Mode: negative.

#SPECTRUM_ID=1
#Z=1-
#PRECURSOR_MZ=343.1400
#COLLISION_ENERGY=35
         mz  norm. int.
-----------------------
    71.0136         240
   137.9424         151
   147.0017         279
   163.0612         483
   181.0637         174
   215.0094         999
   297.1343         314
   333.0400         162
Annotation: Best ion formula, uncertain: C16H23O8-. Some main peaks are unassigned, so the spectrum may be mixed. tR 491 s.

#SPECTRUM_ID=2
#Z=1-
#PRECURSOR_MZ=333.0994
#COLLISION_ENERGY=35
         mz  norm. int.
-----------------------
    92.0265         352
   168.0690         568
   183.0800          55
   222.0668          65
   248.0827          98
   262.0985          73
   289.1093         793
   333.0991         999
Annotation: Likely N=c1ccccn1-c1ccc(N=Nc2ccc(O)c(C(=O)O)c2)cc1 (C18H14N4O3, [M-H]-). Likely class: Pyridines and derivatives. tR 472 s.
Structure candidates for C18H14N4O3 [M-H]-, most likely first: N=c1ccccn1-c1ccc(N=Nc2ccc(O)c(C(=O)O)c2)cc1 76% | none of these 24%
Peaks: 92.0265 C6H4O-• | 168.0690 C11H8N2-• | 222.0668 C13H8N3O- | 248.0827 C15H10N3O- loss of C3H3NO2 | 262.0985 C16H12N3O- loss of C2HNO2 | 289.1093 C17H13N4O- loss of CO2 | 333.0991 C18H13N4O3- (precursor)

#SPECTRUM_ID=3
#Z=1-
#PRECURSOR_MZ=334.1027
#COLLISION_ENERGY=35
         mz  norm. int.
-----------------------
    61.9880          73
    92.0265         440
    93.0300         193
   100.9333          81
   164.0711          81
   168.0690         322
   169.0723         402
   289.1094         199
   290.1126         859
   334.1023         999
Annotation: Ion formula C18H13N4O3-; adduct and structure open. The selected precursor is its M+1 isotope peak. tR 473 s.

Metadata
Species: Homo sapiens
Instrument: Thermo Fusion Tribrid Orbitrap
Sample: material: colon biopsy; clinical group: ulcerative colitis; treatment: before FMT-AID; sample source: Biopsy; chromatography: Reversed phase; ACQUITY UPLC CSH C18 (100 x 1 mm, 1.7 um); factor: Pre-FMT
Study: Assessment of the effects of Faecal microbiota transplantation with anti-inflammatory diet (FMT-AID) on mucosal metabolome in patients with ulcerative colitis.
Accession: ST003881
